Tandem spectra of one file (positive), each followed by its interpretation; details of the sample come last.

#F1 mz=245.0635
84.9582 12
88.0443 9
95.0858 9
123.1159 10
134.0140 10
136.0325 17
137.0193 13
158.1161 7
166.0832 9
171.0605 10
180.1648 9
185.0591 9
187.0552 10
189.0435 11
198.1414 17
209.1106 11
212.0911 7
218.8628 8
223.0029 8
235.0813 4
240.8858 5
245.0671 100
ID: No formula scored well. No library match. RT = 0.9 min

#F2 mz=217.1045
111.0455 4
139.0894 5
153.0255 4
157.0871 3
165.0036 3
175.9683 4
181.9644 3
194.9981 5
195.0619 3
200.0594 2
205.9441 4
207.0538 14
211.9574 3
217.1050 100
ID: Best ion formula, uncertain: C9H14N4NaO+. A better scan would help confirm this. RT = 1.0 min

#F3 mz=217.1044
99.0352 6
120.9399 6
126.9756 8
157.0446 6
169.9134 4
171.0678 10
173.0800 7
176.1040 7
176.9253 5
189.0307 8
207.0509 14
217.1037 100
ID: Best ion formula, uncertain: C9H14N4NaO+. A better scan would help confirm this. RT = 1.0 min

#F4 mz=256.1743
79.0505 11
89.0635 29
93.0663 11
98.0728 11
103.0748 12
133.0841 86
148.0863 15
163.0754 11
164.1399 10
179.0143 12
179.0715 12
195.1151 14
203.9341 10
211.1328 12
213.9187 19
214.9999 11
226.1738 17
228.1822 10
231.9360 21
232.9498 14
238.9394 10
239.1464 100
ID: Best ion formula, uncertain: C10H26NO6+. A better scan would help confirm this. Some main peaks are unassigned, so the spectrum may be mixed. RT = 1.2 min

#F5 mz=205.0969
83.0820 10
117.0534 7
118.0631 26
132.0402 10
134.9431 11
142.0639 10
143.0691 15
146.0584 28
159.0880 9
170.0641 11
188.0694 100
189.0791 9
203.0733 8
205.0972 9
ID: [M+H]+ of C11H12N2O2, probably Tryptophan, NC(Cc1c[nH]c2ccccc12)C(=O)O. A better scan would help confirm this. (p = 0.79). RT = 1.3 min.
Structure candidates for C11H12N2O2 [M+H]+, most likely first: Tryptophan, NC(Cc1c[nH]c2ccccc12)C(=O)O (79%); not listed (21%)
Assigned peaks: 142.0639 C10H8N+ loss of CH5NO2; 146.0584 C9H8NO+ loss of C2H5NO; 188.0694 C11H10NO2+ loss of NH3; 205.0972 C11H13N2O2+ (precursor)

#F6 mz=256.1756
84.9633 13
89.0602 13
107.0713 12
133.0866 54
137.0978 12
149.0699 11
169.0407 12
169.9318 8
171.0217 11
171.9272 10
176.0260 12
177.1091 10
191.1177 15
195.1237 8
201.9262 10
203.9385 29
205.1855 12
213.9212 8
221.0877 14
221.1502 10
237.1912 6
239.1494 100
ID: Best ion formula, uncertain: C10H26NO6+. Another ion of the same compound would help confirm this. RT = 1.5 min

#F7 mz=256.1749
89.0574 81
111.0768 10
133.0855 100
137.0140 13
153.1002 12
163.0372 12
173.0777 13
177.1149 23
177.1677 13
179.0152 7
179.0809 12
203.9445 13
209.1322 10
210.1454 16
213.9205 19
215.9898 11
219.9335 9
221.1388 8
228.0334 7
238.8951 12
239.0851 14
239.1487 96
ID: Best ion formula, uncertain: C10H26NO6+. RT = 1.5 min

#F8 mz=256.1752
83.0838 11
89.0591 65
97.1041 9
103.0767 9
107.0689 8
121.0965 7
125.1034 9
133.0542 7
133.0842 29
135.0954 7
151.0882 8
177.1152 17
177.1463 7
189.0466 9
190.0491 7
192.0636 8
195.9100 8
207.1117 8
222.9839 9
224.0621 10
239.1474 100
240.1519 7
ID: Best ion formula, uncertain: C10H26NO6+. (p = 0.83). RT = 1.5 min.
Structure candidates for C10H22O6 [M+NH4]+, most likely first: pentaethylene glycol, OCCOCCOCCOCCOCCO (15%); not listed (85%)
Assigned peaks: 89.0591 C4H9O2+; 107.0689 C4H11O3+; 133.0842 C6H13O3+; 239.1474 C10H23O6+ loss of NH3

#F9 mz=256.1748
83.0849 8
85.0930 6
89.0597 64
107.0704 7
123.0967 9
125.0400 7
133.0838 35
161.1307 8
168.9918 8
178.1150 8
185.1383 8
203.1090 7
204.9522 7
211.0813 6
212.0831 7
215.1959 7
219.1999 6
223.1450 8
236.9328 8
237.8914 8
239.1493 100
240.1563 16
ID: Best ion formula, uncertain: C10H26NO6+. A better scan would help confirm this. RT = 1.6 min

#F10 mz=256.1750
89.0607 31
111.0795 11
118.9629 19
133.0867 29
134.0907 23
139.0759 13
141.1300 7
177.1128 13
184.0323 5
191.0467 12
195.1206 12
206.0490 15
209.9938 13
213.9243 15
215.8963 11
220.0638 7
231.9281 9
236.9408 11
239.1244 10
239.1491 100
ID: Best ion formula, uncertain: C10H26NO6+. A better scan would help confirm this. RT = 1.6 min

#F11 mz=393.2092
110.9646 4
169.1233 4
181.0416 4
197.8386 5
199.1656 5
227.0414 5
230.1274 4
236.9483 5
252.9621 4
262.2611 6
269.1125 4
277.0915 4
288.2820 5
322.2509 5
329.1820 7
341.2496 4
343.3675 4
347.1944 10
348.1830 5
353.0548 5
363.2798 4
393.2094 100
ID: The ion is C16H34NaO9+. Another ion of the same compound would help confirm this. RT = 1.6 min

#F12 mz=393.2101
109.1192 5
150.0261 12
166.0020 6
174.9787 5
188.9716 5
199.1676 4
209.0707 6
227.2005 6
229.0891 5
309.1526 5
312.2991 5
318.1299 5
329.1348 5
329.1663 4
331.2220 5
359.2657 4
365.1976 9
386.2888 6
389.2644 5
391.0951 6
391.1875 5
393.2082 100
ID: The ion is C16H34NaO9+. Another ion of the same compound would help confirm this. RT = 1.6 min

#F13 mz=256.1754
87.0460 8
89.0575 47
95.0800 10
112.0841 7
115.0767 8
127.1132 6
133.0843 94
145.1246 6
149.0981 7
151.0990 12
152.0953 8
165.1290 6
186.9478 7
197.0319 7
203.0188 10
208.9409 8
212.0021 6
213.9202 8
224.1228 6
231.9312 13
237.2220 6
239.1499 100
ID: Best ion formula, uncertain: C10H26NO6+. Another ion of the same compound would help confirm this. RT = 1.6 min

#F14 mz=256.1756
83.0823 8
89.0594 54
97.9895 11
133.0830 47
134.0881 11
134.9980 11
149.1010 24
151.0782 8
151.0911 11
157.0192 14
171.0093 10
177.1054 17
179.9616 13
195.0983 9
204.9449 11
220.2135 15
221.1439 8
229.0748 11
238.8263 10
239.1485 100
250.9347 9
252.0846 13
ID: The ion is C10H26NO6+. Another ion of the same compound would help confirm this. Some main peaks are unassigned, so the spectrum may be mixed. RT = 1.7 min

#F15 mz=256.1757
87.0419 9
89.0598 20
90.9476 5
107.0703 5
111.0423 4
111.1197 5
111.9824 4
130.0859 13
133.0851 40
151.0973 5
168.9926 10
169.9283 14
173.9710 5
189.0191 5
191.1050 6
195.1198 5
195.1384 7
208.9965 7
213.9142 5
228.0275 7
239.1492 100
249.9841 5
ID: The ion is C10H26NO6+. Another ion of the same compound would help confirm this. RT = 1.7 min

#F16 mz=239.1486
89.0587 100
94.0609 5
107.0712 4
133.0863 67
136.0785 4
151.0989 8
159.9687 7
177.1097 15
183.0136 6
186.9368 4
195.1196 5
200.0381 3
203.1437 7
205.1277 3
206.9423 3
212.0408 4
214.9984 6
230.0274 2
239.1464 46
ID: [M+H]+ of C10H22O6, probably pentaethylene glycol, OCCOCCOCCOCCOCCO. A better scan would help confirm this. (p = 0.83). RT = 1.8 min.
Structure candidates for C10H22O6 [M+H]+, most likely first: pentaethylene glycol, OCCOCCOCCOCCOCCO (83%); not listed (17%)
Assigned peaks: 89.0587 C4H9O2+ (piece *CCOCCO); 239.1464 C10H23O6+ (precursor)

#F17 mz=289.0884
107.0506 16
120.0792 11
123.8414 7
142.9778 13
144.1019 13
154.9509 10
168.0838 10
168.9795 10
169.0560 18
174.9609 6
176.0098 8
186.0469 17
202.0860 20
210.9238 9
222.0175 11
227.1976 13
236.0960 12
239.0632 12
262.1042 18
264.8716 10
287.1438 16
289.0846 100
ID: No formula scored well. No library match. RT = 1.8 min

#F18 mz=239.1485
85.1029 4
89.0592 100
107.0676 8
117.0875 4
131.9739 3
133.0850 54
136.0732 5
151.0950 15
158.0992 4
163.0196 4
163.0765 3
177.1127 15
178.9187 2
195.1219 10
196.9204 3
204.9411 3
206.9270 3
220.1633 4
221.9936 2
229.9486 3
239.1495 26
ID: [M+H]+ of C10H22O6, probably pentaethylene glycol, OCCOCCOCCOCCOCCO. Likely class: Organooxygen compounds. A better scan would help confirm this. (p = 0.83). RT = 1.8 min.
Structure candidates for C10H22O6 [M+H]+, most likely first: pentaethylene glycol, OCCOCCOCCOCCOCCO (83%); not listed (17%)
Assigned peaks: 89.0592 C4H9O2+ (piece *CCOCCO); 133.0850 C6H13O3+ (piece *CCOCCOCCO); 151.0950 C6H15O4+ (piece *OCCOCCOCCO); 195.1219 C8H19O5+ loss of C2H4O; 239.1495 C10H23O6+ (precursor)

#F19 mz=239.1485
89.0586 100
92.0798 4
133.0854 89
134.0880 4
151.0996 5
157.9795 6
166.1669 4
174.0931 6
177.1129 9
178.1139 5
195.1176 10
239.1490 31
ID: [M+H]+ of C10H22O6, probably pentaethylene glycol, OCCOCCOCCOCCOCCO. A better scan would help confirm this. (p = 0.82). RT = 1.8 min.
Structure candidates for C10H22O6 [M+H]+, most likely first: pentaethylene glycol, OCCOCCOCCOCCOCCO (82%); not listed (18%)
Assigned peaks: 89.0586 C4H9O2+ (piece *CCOCCO); 133.0854 C6H13O3+ (piece *CCOCCOCCO); 239.1490 C10H23O6+ (precursor)

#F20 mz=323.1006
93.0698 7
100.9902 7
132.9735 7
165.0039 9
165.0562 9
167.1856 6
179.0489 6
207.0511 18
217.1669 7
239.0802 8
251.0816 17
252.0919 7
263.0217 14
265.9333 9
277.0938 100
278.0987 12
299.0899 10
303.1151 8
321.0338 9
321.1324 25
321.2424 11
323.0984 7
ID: Precursor loses CH2O2 to 277.0938. Low-mass fragments fit 93.0698 C7H9+. No formula scored well. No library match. RT = 1.8 min

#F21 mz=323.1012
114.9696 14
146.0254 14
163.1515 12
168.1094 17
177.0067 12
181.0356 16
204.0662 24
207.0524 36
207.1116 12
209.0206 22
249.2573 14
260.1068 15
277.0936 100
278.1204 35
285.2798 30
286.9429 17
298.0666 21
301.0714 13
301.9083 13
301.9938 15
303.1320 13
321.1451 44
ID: Precursor loses CH2O2 to 277.0936. No formula scored well. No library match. RT = 1.8 min

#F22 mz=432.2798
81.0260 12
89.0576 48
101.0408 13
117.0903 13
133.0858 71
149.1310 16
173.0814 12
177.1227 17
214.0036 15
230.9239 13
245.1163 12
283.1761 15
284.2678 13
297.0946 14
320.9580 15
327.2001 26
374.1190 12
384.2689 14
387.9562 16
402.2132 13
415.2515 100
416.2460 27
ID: The ion is C18H42NO10+. Likely class: Organooxygen compounds. A better scan would help confirm this. (p = 0.95). RT = 1.9 min.
Assigned peaks: 117.0903 C6H13O2+; 133.0858 C6H13O3+; 149.1310 C11H17+; 283.1761 C15H25NO4+•; 327.2001 C14H31O8+; 415.2515 C18H39O10+ loss of NH3; 416.2460 C17H38NO10+ loss of CH4

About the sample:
Organism or sample type: Homo sapiens
Instrument: maXis
Treatment: diet with more than 30 types of plants
Method: maXis QTOF LC-MS
Dataset: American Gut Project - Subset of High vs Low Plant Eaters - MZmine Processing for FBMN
